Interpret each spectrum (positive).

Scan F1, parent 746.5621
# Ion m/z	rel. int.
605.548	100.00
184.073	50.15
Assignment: Tentative composition C41H81NO8P+. Likely class: Glycerophospholipids. Retention 7.5 min.
Fragment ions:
184.073 = C5H15NO4P+
605.548 = C39H73O4+

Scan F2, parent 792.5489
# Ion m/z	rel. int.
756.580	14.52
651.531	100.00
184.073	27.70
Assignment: The ion is C45H79NO8P+. Retention 7.0 min.

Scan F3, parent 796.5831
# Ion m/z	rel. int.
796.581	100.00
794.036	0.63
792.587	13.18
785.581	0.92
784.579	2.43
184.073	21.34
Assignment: Tentative composition C45H83NO8P+. Likely class: Glycerophospholipids. Retention 6.6 min.
Fragment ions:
184.073 = C5H15NO4P+
796.581 = C45H83NO8P+ (precursor)

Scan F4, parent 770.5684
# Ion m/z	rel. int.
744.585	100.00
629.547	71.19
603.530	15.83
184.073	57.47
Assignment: The ion is C43H81NO8P+. Likely class: Glycerophospholipids. Retention 7.3 min.
Fragment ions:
184.073 = C5H15NO4P+
603.530 = C39H71O4+
629.547 = C41H73O4+

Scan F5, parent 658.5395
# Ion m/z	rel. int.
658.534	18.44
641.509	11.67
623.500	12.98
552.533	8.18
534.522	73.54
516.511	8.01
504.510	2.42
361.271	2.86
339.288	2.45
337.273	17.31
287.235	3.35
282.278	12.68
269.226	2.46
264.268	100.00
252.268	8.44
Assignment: The ion is C41H72NO5+. Likely class: Glycerolipids. A better scan would help confirm this. Retention 7.3 min.
Fragment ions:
252.268 = C17H34N+
264.268 = C18H34N+
282.278 = C18H36NO+
337.273 = C21H37O3+
516.511 = C35H66NO+
534.522 = C35H68NO2+
623.500 = C41H67O4+
641.509 = C41H69O5+
658.534 = C41H72NO5+ (precursor)

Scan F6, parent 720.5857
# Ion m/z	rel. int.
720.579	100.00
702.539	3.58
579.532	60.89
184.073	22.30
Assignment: Formula candidates: C40H83NO7P+ (78% of fragment height); C47H78NO4+ (78% of fragment height). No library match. Retention 7.3 min.

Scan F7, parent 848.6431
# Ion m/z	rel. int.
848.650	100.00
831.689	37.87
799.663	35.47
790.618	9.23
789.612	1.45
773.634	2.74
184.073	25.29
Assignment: Tentative composition C50H91NO7P+. A better scan would help confirm this. Retention 7.6 min.

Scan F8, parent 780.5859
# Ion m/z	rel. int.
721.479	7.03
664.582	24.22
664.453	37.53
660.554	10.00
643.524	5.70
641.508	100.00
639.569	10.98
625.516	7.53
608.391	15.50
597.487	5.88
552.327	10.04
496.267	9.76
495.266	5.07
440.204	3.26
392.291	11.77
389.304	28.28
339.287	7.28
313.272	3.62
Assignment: Tentative composition C45H83NO7P+. Retention 7.8 min.

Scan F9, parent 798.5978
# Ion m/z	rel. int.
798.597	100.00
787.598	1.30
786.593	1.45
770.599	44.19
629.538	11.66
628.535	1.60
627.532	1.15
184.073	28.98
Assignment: The ion is C45H85NO8P+. A better scan would help confirm this. Retention 7.0 min.

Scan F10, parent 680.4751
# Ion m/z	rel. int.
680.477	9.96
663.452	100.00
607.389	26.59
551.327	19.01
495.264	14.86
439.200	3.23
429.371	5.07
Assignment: Likely Tris(2,4-di-tert-butylphenyl)phosphate, CC(C)(C)c1ccc(OP(=O)(Oc2ccc(C(C)(C)C)cc2C(C)(C)C)Oc2ccc(C(C)(C)C)cc2C(C)(C)C)c(C(C)(C)C)c1 (C42H63O4P, [M+NH4]+). Likely class: Organic phosphoric acids and derivatives. Retention 7.7 min.
Possible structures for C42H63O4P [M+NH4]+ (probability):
73% Tris(2,4-di-tert-butylphenyl)phosphate, CC(C)(C)c1ccc(OP(=O)(Oc2ccc(C(C)(C)C)cc2C(C)(C)C)Oc2ccc(C(C)(C)C)cc2C(C)(C)C)c(C(C)(C)C)c1
4% tris(3,5-ditert-butylphenyl) phosphate, CC(C)(C)c1cc(OP(=O)(Oc2cc(C(C)(C)C)cc(C(C)(C)C)c2)Oc2cc(C(C)(C)C)cc(C(C)(C)C)c2)cc(C(C)(C)C)c1
23% not listed
Fragment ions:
495.264 = C30H40O4P+
551.327 = C34H48O4P+
607.389 = C38H56O4P+
663.452 = C42H64O4P+
680.477 = C42H67NO4P+ (precursor)

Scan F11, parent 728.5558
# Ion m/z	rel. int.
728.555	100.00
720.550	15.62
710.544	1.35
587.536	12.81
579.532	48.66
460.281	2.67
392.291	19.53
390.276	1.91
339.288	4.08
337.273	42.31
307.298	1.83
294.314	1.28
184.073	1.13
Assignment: Tentatively the lipid PE O-36:3 (C41H78NO7P, [M+H]+). Retention 7.5 min.
Fragment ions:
337.273 = C21H37O3+
339.288 = C21H39O3+
392.291 = C20H43NO4P+
460.281 = C23H43NO6P+
579.532 = C37H71O4+
587.536 = C39H71O3+
728.555 = C41H79NO7P+ (precursor)

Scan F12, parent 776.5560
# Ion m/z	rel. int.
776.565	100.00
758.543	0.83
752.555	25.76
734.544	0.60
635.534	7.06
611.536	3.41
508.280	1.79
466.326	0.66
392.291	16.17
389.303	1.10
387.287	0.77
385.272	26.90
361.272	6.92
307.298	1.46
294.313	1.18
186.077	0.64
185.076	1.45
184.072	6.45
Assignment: No formula scored well. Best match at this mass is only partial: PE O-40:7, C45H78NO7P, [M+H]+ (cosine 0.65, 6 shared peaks). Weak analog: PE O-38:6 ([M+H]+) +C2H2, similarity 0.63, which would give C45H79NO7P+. Retention 7.3 min.

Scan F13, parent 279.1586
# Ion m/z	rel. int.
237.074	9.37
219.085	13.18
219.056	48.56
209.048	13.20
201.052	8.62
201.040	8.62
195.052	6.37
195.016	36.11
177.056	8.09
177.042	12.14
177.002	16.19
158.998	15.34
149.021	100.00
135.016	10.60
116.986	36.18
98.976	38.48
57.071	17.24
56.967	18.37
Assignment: The ion is C16H23O4+. Some main peaks are unassigned, so the spectrum may be mixed. Retention 7.9 min.

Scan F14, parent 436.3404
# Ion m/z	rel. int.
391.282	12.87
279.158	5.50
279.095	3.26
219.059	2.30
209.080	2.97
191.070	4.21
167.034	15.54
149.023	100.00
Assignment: C26H46NO4+; most likely C26H42O4 as [M+NH4]+. No structure assigned. Likely class: Benzene and substituted derivatives. A better scan would help confirm this. Retention 7.9 min.
Fragment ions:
149.023 = C8H5O3+
167.034 = C8H7O4+
191.070 = C11H11O3+
279.158 = C16H23O4+
391.282 = C24H39O4+

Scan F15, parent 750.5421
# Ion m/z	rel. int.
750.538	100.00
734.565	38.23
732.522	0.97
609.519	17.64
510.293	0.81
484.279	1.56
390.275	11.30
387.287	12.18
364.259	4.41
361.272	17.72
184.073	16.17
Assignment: The ion is C43H77NO7P+. Likely class: Glycerophospholipids. A better scan would help confirm this. Retention 6.8 min.
Fragment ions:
184.073 = C5H15NO4P+
361.272 = C23H37O3+
364.259 = C18H39NO4P+
387.287 = C25H39O3+
390.275 = C20H41NO4P+
484.279 = C25H43NO6P+
750.538 = C43H77NO7P+ (precursor)

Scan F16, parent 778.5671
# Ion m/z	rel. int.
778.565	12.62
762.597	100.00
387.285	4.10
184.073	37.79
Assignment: Tentative composition C45H81NO7P+. Some main peaks are unassigned, so the spectrum may be mixed. Retention 7.6 min.

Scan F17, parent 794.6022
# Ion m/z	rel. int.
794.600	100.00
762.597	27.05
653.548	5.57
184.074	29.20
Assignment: Likely the lipid PC O-38:5 (C46H84NO7P, [M+H]+). Retention 7.4 min.
Fragment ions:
184.074 = C5H15NO4P+
794.600 = C46H85NO7P+ (precursor)

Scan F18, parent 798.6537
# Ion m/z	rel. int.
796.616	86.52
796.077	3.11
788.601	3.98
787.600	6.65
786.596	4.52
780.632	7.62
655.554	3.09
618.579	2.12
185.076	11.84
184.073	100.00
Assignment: Likely the lipid SM 41:3;O2 (C46H89N2O6P, [M+H]+). The selected precursor is its M+1 isotope peak. Retention 7.3 min.

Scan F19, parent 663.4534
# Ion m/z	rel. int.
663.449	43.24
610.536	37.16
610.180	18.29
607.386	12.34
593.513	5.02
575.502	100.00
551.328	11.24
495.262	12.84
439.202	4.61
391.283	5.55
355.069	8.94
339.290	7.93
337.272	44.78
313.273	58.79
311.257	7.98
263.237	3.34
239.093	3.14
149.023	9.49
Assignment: The ion is C42H64O4P+. Retention 7.6 min.

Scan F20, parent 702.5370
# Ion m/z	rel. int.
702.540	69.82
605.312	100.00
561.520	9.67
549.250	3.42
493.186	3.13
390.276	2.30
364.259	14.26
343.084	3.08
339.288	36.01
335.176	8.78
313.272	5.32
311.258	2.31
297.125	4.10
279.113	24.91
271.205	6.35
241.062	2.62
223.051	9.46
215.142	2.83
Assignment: The ion is C39H77NO7P+. Retention 7.3 min.

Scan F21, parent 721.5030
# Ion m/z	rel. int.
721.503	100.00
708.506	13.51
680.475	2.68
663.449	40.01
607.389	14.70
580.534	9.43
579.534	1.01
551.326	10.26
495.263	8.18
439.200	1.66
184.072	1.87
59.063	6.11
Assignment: Tentative composition C44H70N2O4P+. Another ion of the same compound would help confirm this. Retention 7.7 min.
Fragment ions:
184.072 = C5H15NO4P+
439.200 = C26H32O4P+
495.263 = C30H40O4P+
551.326 = C34H48O4P+
607.389 = C38H56O4P+
663.449 = C42H64O4P+
680.475 = C42H67NO4P+
721.503 = C44H70N2O4P+ (precursor)

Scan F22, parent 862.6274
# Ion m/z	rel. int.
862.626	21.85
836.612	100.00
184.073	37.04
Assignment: C50H89NO8P+; most likely C50H88NO8P as [M+H]+. No structure assigned. Likely class: Glycerophospholipids. Retention 7.4 min.
Fragment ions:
184.073 = C5H15NO4P+
836.612 = C48H87NO8P+
862.626 = C50H89NO8P+ (precursor)

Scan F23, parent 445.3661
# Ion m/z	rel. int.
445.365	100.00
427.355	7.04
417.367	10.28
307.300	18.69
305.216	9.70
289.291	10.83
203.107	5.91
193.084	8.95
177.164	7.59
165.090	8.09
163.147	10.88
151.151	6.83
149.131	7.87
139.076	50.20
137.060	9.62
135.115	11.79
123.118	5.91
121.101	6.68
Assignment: The ion is C29H49O3+. A better scan would help confirm this. Retention 6.8 min.
Possible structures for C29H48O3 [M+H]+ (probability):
7% CC(=CCC1=C(C)C(=O)C2(C)OC2(C)C1=O)CCCC(C)CCCC(C)CCCC(C)C
3% Cc1c(C)c2c(c(C=O)c1O)CCC(C)(CCCC(C)CCCC(C)CCCC(C)C)O2
90% not listed
Fragment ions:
121.101 = C9H13+
137.060 = C8H9O2+
139.076 = C8H11O2+
163.147 = C12H19+
177.164 = C13H21+
203.107 = C13H15O2+
307.300 = C21H39O+
427.355 = C29H47O2+
445.365 = C29H49O3+ (precursor)

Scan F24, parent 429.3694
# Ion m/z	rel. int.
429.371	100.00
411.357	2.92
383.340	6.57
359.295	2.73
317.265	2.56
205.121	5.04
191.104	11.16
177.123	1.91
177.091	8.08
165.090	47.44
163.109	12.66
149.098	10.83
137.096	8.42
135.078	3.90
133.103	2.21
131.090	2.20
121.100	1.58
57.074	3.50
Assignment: Formula candidates: C29H49O2+ (42% of fragment height). Assuming C29H49O2+: main product ions: 359.295 C24H39O2+, 205.121 C13H17O2+, 177.091 C11H13O2+, 165.090 C10H13O2+, 137.096 C9H13O+. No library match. Retention 7.7 min.

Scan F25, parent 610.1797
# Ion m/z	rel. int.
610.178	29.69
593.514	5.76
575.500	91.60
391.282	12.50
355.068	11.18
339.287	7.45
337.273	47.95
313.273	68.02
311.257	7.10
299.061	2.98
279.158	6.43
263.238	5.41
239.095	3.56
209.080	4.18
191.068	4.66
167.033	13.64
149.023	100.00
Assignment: Reads as siloxane background ion. A better scan would help confirm this. Retention 7.6 min.

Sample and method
Source: Homo sapiens
This injection: material: plasma
Dataset: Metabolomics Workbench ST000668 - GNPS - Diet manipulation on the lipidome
